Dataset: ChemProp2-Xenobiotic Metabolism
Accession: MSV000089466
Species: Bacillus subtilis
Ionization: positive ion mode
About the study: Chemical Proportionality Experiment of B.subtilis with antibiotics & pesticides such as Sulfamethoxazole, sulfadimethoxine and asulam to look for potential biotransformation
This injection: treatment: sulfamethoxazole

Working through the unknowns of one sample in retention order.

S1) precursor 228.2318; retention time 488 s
57.0705 38 C4H9+
86.0601 36 C4H8NO+
86.0968 101 C5H12N+
87.1002 92
102.0915 36 C5H12NO+
228.2324 999 C14H30NO+ precursor
Interpretation: Tentative composition C14H30NO+. Estimated probability 0.51.

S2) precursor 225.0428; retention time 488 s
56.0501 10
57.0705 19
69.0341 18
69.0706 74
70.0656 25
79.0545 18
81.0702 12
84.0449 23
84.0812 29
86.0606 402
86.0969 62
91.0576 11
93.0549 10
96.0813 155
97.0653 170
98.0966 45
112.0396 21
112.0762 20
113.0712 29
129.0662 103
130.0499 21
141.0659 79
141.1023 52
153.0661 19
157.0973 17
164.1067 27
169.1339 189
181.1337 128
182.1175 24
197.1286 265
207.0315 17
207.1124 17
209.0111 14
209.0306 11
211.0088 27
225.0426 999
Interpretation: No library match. No confident formula. By mass alone: 113.0712 C5H9N2O+, 112.0396 C5H6NO2+, 97.0653 C6H9O+, 86.0606 C4H8NO+, 84.0449 C4H6NO+, 70.0656 C4H8N+.

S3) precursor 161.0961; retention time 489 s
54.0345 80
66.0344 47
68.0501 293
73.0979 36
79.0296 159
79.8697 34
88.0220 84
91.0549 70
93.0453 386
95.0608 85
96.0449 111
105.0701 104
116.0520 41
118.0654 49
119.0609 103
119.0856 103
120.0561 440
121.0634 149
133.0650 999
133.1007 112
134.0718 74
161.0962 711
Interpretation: Tentative composition C11H13O+.

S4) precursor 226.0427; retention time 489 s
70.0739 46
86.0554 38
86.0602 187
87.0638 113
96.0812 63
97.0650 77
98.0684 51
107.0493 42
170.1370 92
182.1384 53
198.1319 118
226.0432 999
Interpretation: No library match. No confident formula.

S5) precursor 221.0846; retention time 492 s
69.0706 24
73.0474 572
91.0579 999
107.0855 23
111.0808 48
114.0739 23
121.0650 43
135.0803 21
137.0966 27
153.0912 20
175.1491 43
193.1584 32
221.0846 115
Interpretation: Reads as metal adduct ion. A better scan would help confirm this. Estimated probability 0.95.

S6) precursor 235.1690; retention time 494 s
57.0706 364 C4H9+
59.0498 54 C3H7O+
69.9675 51
122.9691 52
179.1067 395 C11H15O2+
235.1696 999 C15H23O2+ precursor
Interpretation: Ion C15H23O2+, likely [M+H]+ of C15H22O2; structure open. Estimated probability 0.77.
Ranked candidates for C15H22O2 [M+H]+: 3,5-Ditert-butyl-4-hydroxybenzaldehyde, CC(C)(C)c1cc(C=O)cc(C(C)(C)C)c1O (0.34); something else (0.66)

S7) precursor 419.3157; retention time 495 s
57.0706 417 C4H9+
71.0862 999 C5H11+
85.1017 438 C6H13+
149.0236 826 C8H5O3+
165.0467 41
221.8868 97
377.1190 43
Interpretation: Ion C26H43O4+, likely [M+H]+ of C26H42O4; structure open. Class: Benzene and substituted derivatives. Estimated probability 0.98.
Ranked candidates for C26H42O4 [M+H]+: Diisononyl phthalate, CC(C)CCCCCCOC(=O)c1ccccc1C(=O)OCCCCCCC(C)C (0.30); Bis(3,5,5-trimethylhexyl) phthalate, CC(CCOC(=O)c1ccccc1C(=O)OCCC(C)CC(C)(C)C)CC(C)(C)C (0.05); bis(2,4-dimethylheptyl) benzene-1,2-dicarboxylate, CCCC(C)CC(C)COC(=O)c1ccccc1C(=O)OCC(C)CC(C)CCC (0.03); something else (0.62)

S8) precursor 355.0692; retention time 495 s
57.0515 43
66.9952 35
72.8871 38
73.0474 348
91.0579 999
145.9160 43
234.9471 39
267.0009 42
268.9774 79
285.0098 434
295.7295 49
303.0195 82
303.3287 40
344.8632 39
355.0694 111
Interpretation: Reads as siloxane background ion. Estimated probability 0.95.

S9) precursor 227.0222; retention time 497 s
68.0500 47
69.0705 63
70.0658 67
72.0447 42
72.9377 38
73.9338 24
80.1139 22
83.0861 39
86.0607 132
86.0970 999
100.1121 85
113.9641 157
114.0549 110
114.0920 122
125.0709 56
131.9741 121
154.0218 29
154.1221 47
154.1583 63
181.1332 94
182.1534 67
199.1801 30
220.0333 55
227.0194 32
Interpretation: Reads as inorganic or metal-containing ion. A better scan would help confirm this. Estimated probability 0.78.

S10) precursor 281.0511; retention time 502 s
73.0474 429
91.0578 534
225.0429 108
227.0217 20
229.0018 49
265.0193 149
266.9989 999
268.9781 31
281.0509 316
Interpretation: Reads as siloxane background ion. Estimated probability 0.95.

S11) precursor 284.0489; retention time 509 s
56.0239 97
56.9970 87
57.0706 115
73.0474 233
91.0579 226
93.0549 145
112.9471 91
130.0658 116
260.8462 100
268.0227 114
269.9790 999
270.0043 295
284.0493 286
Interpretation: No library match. No confident formula. By mass alone: 130.0658 C9H8N+, 93.0549 C3H9O3+, 56.9970 C2HO2+.

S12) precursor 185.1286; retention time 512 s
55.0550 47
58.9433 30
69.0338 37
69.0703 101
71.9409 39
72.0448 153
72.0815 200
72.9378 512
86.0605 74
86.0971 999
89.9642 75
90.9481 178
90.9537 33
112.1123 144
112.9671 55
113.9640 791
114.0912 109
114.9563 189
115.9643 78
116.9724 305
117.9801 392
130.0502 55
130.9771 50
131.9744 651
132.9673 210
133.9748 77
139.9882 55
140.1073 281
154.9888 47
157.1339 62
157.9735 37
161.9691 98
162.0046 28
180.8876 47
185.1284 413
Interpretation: Ion C9H17N2O2+, likely [M+H]+ of C9H16N2O2; structure open. Some main peaks are unassigned, so the spectrum may be mixed.

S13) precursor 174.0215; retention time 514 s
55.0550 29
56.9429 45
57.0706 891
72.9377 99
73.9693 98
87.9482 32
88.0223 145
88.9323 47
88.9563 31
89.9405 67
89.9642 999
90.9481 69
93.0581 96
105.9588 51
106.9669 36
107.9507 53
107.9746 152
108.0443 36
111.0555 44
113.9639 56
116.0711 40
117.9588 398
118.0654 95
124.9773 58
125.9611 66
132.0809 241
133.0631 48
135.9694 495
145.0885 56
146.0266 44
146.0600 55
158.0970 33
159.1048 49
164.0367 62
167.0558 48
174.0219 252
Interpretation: Reads as inorganic or metal-containing ion. Estimated probability 0.80.

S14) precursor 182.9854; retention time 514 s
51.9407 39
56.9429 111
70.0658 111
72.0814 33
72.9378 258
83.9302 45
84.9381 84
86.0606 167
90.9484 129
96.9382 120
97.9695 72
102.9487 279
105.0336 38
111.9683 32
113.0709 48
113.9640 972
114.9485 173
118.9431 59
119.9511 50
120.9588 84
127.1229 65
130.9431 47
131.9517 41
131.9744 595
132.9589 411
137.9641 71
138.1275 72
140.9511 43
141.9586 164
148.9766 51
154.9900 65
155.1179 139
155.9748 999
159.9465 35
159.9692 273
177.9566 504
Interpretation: Reads as inorganic or metal-containing ion. Estimated probability 0.80.

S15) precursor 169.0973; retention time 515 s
57.0454 31
70.0658 999 C4H8N+
72.0451 95 C3H6NO+
72.0814 30
96.0812 45 C6H10N+
98.0605 215 C5H8NO+
99.0559 20
111.0921 53 C6H11N2+
113.1077 69 C6H13N2+
113.9640 23
131.9747 26
141.0659 105 C6H9N2O2+
141.1023 134 C7H13N2O+
169.0974 992 C8H13N2O2+ precursor
Interpretation: Ion C8H13N2O2+, likely [M+H]+ of C8H12N2O2; structure open. Class: Carboxylic acids and derivatives. Estimated probability 0.86.
Ranked candidates for C8H12N2O2 [M+H]+: Cyclo(-Ala-Pro), CC1N=C(O)C2CCCN2C1=O (0.55); something else (0.45)

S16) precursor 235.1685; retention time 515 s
57.0705 471 C4H9+
95.0858 55 C7H11+
107.0498 61 C7H7O+
177.1584 55
179.1067 381 C11H15O2+
235.1692 999 C15H23O2+ precursor
Interpretation: Tentatively 3,5-Ditert-butyl-4-hydroxybenzaldehyde, CC(C)(C)c1cc(C=O)cc(C(C)(C)C)c1O (C15H22O2, [M+H]+). Estimated probability 0.58.
Ranked candidates for C15H22O2 [M+H]+: 3,5-Ditert-butyl-4-hydroxybenzaldehyde, CC(C)(C)c1cc(C=O)cc(C(C)(C)C)c1O (0.58); 3,5-Di-tert-butylsalicylaldehyde, CC(C)(C)c1cc(C=O)c(O)c(C(C)(C)C)c1 (0.06); something else (0.36)
